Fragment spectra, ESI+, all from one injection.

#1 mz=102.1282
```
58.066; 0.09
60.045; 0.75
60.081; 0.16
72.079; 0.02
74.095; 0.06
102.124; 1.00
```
Precursor loses C3H6 to 60.081. Fragments with one fitting formula: 60.081 C3H10N+, 58.066 C3H8N+. Elutes at 0.1 min.

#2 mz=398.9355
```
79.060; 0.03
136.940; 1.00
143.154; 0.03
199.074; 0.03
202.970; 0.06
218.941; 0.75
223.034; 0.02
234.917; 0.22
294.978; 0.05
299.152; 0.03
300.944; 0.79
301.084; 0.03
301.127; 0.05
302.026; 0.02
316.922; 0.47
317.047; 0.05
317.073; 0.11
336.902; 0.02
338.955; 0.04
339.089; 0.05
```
Likely inorganic or metal-containing ion. Estimated probability 0.80. Elutes at 0.5 min.

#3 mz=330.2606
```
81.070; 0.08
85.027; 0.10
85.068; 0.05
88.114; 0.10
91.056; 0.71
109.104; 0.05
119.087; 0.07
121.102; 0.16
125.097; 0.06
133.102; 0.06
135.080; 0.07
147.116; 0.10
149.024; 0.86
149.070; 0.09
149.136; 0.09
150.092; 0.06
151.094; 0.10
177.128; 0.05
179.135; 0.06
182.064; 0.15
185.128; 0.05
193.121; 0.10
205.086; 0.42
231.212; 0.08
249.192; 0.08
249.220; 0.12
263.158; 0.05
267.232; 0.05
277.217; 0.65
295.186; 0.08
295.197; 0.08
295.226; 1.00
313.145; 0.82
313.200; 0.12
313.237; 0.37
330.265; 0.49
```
Fragments with one fitting formula: 125.097 C8H13O+, 121.102 C9H13+, 81.070 C6H9+. Elutes at 0.5 min.

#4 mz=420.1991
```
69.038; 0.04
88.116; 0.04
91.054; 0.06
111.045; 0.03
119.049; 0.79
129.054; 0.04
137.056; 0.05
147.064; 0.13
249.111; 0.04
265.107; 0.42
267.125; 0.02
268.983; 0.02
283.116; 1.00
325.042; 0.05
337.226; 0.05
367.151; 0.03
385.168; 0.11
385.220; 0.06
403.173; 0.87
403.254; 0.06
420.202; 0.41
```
Formula candidates: C17H30N3O9+, score 0.26; C20H31NNaO7+, score 0.18. Precursor loses NH3 to 403.173. Fragments with one fitting formula: 91.054 C7H7+. Elutes at 0.5 min.

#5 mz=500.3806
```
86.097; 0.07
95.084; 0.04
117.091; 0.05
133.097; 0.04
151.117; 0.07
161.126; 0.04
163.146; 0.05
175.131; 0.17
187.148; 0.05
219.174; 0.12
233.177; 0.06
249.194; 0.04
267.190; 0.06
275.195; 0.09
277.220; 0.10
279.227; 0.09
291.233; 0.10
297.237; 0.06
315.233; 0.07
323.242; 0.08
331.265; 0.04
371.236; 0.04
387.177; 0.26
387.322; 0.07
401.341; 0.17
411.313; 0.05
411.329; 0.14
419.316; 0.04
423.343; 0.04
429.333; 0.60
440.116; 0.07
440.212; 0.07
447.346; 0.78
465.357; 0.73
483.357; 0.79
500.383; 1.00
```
Fragments with one fitting formula: 133.097 C5H13N2O2+, 117.091 C6H13O2+, 86.097 C5H12N+. Elutes at 0.5 min.

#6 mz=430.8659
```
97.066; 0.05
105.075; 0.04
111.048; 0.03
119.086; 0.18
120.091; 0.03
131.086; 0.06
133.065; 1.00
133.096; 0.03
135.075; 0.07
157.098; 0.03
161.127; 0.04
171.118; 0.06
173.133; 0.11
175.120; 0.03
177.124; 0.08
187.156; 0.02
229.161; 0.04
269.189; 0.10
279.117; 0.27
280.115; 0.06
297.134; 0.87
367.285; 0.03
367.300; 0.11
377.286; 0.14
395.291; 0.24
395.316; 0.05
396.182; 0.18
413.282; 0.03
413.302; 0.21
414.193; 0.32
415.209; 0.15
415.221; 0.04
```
Fragments with one fitting formula: 173.133 C13H17+, 131.086 C10H11+, 119.086 C9H11+. Elutes at 0.6 min.

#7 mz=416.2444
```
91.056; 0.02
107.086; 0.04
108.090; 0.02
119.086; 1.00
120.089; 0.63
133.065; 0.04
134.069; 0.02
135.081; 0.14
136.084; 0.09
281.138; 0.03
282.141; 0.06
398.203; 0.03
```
Fragments with one fitting formula: 135.081 C9H11O+, 119.086 C9H11+. Elutes at 0.7 min.

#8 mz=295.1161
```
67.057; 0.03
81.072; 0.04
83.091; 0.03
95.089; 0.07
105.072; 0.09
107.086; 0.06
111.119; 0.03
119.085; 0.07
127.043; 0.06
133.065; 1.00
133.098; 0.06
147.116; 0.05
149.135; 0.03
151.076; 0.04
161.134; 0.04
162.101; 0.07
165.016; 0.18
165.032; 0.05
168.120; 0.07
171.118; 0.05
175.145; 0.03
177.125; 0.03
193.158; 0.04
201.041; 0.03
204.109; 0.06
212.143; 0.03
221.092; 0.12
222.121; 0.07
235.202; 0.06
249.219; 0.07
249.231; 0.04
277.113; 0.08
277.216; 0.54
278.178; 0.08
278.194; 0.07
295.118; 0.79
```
Precursor loses C6H10O5 to 133.065. Fragments with one fitting formula: 119.085 C9H11+, 107.086 C8H11+. Elutes at 0.8 min.

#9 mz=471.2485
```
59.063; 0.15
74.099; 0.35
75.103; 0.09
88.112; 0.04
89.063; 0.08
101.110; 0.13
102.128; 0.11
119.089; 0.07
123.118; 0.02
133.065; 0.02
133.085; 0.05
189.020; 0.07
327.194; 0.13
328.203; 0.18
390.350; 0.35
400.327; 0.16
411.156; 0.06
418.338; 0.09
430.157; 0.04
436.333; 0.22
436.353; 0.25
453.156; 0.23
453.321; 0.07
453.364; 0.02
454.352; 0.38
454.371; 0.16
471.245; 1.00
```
Fragments with one fitting formula: 102.128 C6H16N+, 88.112 C5H14N+. Elutes at 0.9 min.

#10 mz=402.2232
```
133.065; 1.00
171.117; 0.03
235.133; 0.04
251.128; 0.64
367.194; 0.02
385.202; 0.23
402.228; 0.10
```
Formula candidates: C18H32N3O7+, score 0.28. Elutes at 0.9 min.

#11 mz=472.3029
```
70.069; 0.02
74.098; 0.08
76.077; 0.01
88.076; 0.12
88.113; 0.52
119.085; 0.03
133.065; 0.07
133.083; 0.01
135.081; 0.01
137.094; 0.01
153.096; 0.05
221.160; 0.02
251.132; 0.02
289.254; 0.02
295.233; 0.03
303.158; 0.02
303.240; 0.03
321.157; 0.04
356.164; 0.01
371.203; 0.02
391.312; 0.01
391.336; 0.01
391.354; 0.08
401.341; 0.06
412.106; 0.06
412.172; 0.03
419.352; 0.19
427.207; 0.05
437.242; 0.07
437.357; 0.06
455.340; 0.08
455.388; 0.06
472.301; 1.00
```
Fragments with one fitting formula: 119.085 C9H11+, 88.113 C5H14N+, 88.076 C4H10NO+. Elutes at 0.9 min.

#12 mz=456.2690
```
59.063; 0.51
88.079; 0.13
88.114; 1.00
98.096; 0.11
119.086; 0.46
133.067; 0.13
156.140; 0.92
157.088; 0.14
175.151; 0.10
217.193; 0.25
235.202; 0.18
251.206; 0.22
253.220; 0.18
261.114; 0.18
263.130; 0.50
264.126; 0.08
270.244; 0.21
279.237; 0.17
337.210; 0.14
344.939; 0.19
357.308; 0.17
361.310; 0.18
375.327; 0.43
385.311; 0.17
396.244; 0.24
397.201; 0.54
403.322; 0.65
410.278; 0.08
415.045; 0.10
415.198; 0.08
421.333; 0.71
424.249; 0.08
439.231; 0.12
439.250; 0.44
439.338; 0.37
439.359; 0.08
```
Fragments with one fitting formula: 119.086 C9H11+, 98.096 C6H12N+. Elutes at 1.0 min.

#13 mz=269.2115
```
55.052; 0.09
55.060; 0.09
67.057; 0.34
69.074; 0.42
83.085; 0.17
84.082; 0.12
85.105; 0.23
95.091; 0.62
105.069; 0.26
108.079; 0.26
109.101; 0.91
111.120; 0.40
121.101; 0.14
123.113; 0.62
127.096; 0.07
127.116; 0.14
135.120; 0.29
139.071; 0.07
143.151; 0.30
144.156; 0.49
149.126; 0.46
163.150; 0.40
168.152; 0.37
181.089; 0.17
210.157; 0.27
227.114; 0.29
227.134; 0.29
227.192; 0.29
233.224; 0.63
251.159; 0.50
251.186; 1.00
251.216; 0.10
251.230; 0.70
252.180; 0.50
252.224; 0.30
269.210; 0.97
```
Fragments with one fitting formula: 121.101 C9H13+, 109.101 C8H13+. Elutes at 1.0 min.

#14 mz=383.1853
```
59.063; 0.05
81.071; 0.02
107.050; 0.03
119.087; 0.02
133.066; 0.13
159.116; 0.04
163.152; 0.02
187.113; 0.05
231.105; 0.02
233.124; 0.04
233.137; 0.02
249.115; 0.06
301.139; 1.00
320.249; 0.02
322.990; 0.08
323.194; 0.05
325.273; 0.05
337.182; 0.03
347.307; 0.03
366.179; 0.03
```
No annotation. Elutes at 1.1 min.

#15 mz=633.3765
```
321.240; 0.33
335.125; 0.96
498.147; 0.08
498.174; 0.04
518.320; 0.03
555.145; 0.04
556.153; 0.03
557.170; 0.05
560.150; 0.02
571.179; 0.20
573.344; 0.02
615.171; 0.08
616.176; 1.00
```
Likely formula C37H54O7 ([M+Na]+, ion C37H54NaO7+). Estimated probability 0.79. Elutes at 1.1 min.
Peak assignments: 335.125 C19H20NaO4+ | 321.240 C18H34NaO3+

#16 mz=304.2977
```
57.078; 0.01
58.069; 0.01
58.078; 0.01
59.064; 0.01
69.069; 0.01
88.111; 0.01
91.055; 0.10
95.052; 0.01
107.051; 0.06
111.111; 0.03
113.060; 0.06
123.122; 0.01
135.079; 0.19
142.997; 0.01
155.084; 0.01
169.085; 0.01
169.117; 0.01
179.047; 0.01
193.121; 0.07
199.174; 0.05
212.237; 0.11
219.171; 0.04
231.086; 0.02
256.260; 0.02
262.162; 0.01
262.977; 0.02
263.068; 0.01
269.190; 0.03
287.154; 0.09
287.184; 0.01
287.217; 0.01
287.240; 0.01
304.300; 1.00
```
The ion is C21H38N+. A better scan would help confirm this. Elutes at 1.1 min.

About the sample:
Method: positive mode
Run type: pooled QC
Dataset: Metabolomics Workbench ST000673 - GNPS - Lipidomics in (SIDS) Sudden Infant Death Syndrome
